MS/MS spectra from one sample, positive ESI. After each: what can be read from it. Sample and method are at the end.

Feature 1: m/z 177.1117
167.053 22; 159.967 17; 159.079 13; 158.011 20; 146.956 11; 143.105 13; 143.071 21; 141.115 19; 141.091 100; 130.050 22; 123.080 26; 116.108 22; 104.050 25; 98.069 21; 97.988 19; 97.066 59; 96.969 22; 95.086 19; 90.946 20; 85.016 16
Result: Best ion formula, uncertain: C8H17O4+. Eluted at 1.0 min.

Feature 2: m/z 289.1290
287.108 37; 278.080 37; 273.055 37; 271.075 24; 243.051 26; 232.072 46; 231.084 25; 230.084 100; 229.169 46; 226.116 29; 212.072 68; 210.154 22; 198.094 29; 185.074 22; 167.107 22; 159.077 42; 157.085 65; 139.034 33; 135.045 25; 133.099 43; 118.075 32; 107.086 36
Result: Mass differences fit C5H8O4 to 157.085. Fragments with one fitting formula: 107.086 C8H11+. Tentative formulas, best first: C14H17N4O3+ 0.10. Eluted at 1.0 min.

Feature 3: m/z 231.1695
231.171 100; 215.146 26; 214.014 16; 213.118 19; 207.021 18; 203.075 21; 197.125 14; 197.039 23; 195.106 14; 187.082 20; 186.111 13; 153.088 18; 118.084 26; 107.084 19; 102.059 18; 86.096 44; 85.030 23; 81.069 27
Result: Composition C11H23N2O3+; not identified further. A better scan would help confirm this. Eluted at 1.0 min.

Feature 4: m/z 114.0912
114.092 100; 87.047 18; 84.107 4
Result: Best ion formula, uncertain: C6H12NO+. A better scan would help confirm this. Eluted at 1.1 min.

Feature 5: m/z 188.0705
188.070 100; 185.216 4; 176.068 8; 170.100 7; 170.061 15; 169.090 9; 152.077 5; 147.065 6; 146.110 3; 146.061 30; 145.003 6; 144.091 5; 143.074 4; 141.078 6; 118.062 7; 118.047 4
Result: Composition C11H10NO2+; not identified further. Eluted at 1.1 min.

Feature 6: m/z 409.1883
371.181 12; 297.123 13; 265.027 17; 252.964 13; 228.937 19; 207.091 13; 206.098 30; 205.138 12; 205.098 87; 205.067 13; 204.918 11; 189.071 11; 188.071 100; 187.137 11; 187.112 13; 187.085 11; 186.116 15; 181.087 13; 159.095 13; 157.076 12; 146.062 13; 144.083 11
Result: Best ion formula, uncertain: C22H25N4O4+. A better scan would help confirm this. Estimated probability 0.78. Eluted at 1.2 min.
Peaks: 297.123 C17H17N2O3+; 207.091 C14H11N2+; 205.098 C11H13N2O2+; 205.067 C15H9O+; 189.071 C15H9+; 188.071 C11H10NO2+; 187.112 C13H15O+; 181.087 C10H13O3+; 157.076 C10H9N2+

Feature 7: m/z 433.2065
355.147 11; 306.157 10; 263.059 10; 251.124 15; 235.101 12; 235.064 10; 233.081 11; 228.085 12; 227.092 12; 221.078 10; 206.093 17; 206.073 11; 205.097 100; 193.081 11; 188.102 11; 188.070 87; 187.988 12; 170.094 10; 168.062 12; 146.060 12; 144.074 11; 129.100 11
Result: Likely formula C21H28N4O6 ([M+H]+, ion C21H29N4O6+). A better scan would help confirm this. Estimated probability 0.89. Eluted at 1.2 min.
Peaks: 251.124 C9H19N2O6+; 235.101 C7H15N4O5+; 235.064 C13H7N4O+; 228.085 C10H14NO5+; 221.078 C7H13N2O6+; 206.093 C10H12N3O2+; 205.097 C11H13N2O2+; 193.081 C6H13N2O5+; 188.102 C7H14N3O3+; 188.070 C11H10NO2+; 168.062 C3H10N3O5+; 146.060 C9H8NO+

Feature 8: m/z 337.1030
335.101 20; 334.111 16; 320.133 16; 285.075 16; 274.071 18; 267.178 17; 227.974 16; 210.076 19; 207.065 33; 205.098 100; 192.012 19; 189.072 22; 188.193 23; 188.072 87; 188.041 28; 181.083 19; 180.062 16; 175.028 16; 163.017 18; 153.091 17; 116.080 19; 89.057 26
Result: Best ion formula, uncertain: C18H18NaO5+. This ion alone may not settle the call. Eluted at 1.2 min.

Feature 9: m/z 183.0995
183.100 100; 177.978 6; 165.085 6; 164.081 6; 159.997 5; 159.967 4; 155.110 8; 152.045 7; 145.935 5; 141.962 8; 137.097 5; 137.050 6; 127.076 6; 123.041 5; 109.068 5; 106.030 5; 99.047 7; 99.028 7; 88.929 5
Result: Best ion formula, uncertain: C10H15O3+. A better scan would help confirm this. Eluted at 1.3 min.

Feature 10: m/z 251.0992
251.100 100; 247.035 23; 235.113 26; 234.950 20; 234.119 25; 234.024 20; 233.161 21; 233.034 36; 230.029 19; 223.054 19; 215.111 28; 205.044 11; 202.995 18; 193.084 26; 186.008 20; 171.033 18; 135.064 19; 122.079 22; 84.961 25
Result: Best ion formula, uncertain: C10H16N2NaO4+. This ion alone may not settle the call. Much of the strong signal is not assigned to this ion. Eluted at 1.3 min.

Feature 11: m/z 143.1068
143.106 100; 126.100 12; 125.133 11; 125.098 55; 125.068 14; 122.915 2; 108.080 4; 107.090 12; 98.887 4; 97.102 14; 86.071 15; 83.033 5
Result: Composition C8H15O2+; not identified further. A better scan would help confirm this. Eluted at 1.3 min.

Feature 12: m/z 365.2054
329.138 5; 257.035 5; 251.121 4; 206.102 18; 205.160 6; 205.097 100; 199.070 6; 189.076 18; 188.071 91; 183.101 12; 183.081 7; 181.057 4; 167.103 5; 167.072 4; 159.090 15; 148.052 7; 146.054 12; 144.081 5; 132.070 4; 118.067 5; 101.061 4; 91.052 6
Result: Tentative formulas, best first: C19H29N2O5+ 0.20. Eluted at 1.3 min.

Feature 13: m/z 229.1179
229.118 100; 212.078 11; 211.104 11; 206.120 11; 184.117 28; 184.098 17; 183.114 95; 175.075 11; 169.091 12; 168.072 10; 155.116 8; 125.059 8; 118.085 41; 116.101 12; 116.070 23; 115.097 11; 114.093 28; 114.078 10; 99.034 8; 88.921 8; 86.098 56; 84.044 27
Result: Tentatively Pyroglutamylvaline, CC(C)C(NC(=O)C1CCC(=O)N1)C(=O)O or a related isomer (C10H16N2O4, [M+H]+). Estimated probability 0.58. Eluted at 1.4 min.
Peaks: 229.118 C10H17N2O4+ (precursor); 184.098 C9H14NO3+ loss of CH3NO; 183.114 C9H15N2O2+ loss of CH2O2; 125.059 C7H9O2+; 118.085 C5H12NO2+; 116.070 C5H10NO2+; 114.093 C6H12NO+; 86.098 C5H12N+; 84.044 C4H6NO+
Ranked candidates for C10H16N2O4 [M+H]+: Pyroglutamylvaline, CC(C)C(NC(=O)C1CCC(=O)N1)C(=O)O, p=0.43; none of these, p=0.57

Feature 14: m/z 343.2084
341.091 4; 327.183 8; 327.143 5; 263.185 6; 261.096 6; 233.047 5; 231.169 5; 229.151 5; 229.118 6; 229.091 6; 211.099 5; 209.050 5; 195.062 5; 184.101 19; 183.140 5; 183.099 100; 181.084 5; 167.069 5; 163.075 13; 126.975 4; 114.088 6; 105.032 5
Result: Composition C16H32NaO6+; not identified further. A better scan would help confirm this. Estimated probability 0.95. Eluted at 1.4 min.
Peaks: 263.185 C13H27O5+ loss of C3H5NaO; 183.140 C11H19O2+; 183.099 C8H16NaO3+; 163.075 C10H11O2+

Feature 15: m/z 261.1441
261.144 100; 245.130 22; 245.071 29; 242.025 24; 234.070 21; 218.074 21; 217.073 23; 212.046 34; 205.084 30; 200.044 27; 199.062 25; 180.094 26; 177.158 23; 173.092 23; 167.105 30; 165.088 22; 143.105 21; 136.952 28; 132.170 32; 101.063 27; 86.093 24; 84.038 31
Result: Composition C11H21N2O5+; not identified further. A better scan would help confirm this. Much of the strong signal is not assigned to this ion. Eluted at 1.4 min.

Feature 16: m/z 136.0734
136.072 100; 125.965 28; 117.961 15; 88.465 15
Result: Best ion formula, uncertain: C6H11NNaO+. A better scan would help confirm this. Eluted at 1.4 min.

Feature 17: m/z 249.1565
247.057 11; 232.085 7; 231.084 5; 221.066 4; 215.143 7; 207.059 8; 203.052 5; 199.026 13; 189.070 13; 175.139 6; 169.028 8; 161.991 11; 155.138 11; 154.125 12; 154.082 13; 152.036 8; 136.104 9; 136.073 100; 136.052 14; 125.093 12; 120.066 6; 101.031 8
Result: Composition C12H22N2NaO2+; not identified further. A better scan would help confirm this. Estimated probability 0.98. Eluted at 1.5 min.
Peaks: 154.082 C6H13NNaO2+ loss of C6H9N; 136.073 C6H11NNaO+; 125.093 C6H14NaO+

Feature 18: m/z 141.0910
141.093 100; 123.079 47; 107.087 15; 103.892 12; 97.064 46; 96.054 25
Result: Likely formula C8H12O2 ([M+H]+, ion C8H13O2+). Estimated probability 0.82. Eluted at 1.6 min.
Peaks: 141.093 C8H13O2+ (precursor); 123.079 C8H11O+ loss of H2O; 97.064 C6H9O+ loss of C2H4O
Ranked candidates for C8H12O2 [M+H]+: 1,4-dioxaspiro[4.5]dec-6-ene, C1=CC2(CCC1)OCCO2, p=0.10; 1,2-dioxaspiro[4.5]dec-6-ene, C1=CC2(CCC1)CCOO2, p=0.05; 5-(1-hydroxyethyl)-3-methylcyclopent-2-en-1-one, CC1=CC(=O)C(C(C)O)C1, p=0.05; none of these, p=0.80

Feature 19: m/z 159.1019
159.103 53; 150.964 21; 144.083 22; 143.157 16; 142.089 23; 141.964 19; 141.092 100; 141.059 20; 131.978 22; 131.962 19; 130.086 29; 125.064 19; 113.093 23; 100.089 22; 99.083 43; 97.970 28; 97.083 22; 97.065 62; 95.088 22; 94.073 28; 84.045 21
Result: Composition C8H15O3+; not identified further. Much of the strong signal is not assigned to this ion. Eluted at 1.6 min.

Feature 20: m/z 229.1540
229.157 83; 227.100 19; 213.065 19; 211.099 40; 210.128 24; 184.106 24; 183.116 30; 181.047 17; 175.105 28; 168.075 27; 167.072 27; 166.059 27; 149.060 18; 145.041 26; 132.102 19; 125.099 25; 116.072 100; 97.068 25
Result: Best ion formula, uncertain: C11H21N2O3+. A better scan would help confirm this. Much of the strong signal is not assigned to this ion. Eluted at 1.6 min.

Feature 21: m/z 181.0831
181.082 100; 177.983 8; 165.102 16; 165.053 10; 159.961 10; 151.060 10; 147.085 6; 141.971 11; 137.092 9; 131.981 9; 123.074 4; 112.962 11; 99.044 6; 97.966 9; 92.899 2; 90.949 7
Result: Composition C8H14NaO3+; not identified further. This ion alone may not settle the call. Eluted at 1.7 min.

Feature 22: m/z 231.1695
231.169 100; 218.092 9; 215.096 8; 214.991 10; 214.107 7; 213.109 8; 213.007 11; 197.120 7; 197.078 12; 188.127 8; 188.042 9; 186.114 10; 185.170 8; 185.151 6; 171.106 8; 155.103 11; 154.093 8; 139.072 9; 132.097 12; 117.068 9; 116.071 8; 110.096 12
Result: Best ion formula, uncertain: C11H23N2O3+. A better scan would help confirm this. Eluted at 1.7 min.

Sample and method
Source: Homo sapiens
Instrument: maXis
Preparation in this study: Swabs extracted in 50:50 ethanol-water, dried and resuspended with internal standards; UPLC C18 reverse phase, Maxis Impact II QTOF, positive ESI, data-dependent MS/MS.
Time: Week 9
Clinical group: healthy
Material: skin swab, armpit
Method: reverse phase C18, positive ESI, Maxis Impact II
Dataset: Lululemon clothes study
